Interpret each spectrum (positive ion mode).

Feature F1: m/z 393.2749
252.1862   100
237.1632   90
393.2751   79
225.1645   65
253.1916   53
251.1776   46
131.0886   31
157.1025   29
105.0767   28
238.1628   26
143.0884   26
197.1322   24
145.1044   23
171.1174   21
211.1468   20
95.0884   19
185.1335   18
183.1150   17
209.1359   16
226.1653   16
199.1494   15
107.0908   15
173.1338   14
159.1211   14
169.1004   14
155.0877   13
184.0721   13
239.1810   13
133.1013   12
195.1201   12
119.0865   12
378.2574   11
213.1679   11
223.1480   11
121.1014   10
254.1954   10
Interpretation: Ion formula probably C25H38NaO2+. Another ion of the same compound would help confirm this. Eluted at 6.0 min.
Peak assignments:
393.2751 C25H38NaO2+ (precursor)
239.1810 C18H23+
225.1645 C17H21+
223.1480 C17H19+
199.1494 C15H19+
197.1322 C15H17+
185.1335 C14H17+
173.1338 C13H17+
171.1174 C13H15+
169.1004 C13H13+
133.1013 C10H13+
121.1014 C9H13+
119.0865 C9H11+

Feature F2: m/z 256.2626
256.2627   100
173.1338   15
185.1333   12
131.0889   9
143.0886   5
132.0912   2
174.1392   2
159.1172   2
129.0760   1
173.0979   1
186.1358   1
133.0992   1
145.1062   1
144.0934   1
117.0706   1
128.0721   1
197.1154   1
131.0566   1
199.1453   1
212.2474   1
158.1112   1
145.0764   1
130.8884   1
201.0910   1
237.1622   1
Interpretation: Formula: undetermined. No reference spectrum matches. Eluted at 6.5 min.

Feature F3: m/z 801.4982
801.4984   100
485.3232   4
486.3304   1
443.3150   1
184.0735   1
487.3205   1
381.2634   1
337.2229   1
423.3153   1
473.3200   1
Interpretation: C40H74NaO14+; most likely C40H74O14 as [M+Na]+. No structure assigned. Another ion of the same compound would help confirm this. Eluted at 6.1 min.
Peak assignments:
801.4984 C40H74NaO14+ (precursor)
487.3205 C24H48NaO8+
473.3200 C27H46NaO5+
443.3150 C26H44NaO4+
337.2229 C16H33O7+

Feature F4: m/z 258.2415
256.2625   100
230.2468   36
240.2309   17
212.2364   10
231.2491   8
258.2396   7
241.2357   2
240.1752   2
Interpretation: Composition C15H32NO2+; not identified further. Some main peaks are unassigned, so the spectrum may be mixed. Eluted at 6.0 min.

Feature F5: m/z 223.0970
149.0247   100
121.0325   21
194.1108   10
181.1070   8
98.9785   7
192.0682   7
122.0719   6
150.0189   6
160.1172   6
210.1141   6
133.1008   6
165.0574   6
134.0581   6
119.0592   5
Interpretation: Ion formula probably C12H15O4+. Eluted at 6.7 min.

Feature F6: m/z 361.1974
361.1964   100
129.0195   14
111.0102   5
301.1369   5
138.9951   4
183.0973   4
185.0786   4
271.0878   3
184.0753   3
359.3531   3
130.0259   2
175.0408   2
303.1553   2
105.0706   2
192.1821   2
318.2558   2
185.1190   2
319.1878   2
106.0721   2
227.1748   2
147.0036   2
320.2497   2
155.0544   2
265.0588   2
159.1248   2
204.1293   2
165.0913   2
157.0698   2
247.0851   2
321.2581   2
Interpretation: Neutral losses: C2H2O to 319.1878. Fragments with one fitting formula: 105.0706 C8H9+. Formula: undetermined. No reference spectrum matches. Eluted at 6.4 min.

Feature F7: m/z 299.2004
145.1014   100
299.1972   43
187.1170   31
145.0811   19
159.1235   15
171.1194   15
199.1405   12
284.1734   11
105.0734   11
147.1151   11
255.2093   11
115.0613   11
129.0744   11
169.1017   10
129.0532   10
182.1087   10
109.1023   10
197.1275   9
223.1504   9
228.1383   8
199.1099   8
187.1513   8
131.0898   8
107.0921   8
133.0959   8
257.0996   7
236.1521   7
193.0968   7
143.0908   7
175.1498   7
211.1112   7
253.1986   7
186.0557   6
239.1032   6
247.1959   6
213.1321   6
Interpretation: Ion formula probably C20H27O2+. Eluted at 5.9 min.

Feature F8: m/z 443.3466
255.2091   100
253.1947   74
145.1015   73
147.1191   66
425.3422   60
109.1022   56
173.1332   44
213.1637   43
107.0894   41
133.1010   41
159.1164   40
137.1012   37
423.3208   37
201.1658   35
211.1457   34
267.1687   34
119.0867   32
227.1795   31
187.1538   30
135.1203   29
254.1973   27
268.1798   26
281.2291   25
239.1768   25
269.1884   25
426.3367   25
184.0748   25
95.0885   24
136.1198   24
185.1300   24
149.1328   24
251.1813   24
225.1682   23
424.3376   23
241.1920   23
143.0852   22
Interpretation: C29H47O3+; most likely C29H50O5 as [M+H-2H2O]+. No structure assigned. Likely class: Steroids and steroid derivatives. A better scan would help confirm this. Eluted at 6.1 min.
Peak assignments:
425.3422 C29H45O2+
269.1884 C19H25O+
255.2091 C19H27+
253.1947 C19H25+
239.1768 C18H23+
227.1795 C17H23+
213.1637 C16H21+
211.1457 C16H19+
173.1332 C13H17+
159.1164 C12H15+
149.1328 C11H17+
145.1015 C11H13+
143.0852 C11H11+
133.1010 C10H13+
119.0867 C9H11+
109.1022 C8H13+

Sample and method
Source given for the study: animalia
Instrument: maXis
Preparation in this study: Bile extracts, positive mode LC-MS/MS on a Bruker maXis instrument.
Material: bile
Method: positive mode LC-MS/MS, maXis
Dataset: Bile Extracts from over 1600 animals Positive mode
Tags: Bile Acids, Animals, Bile Salts
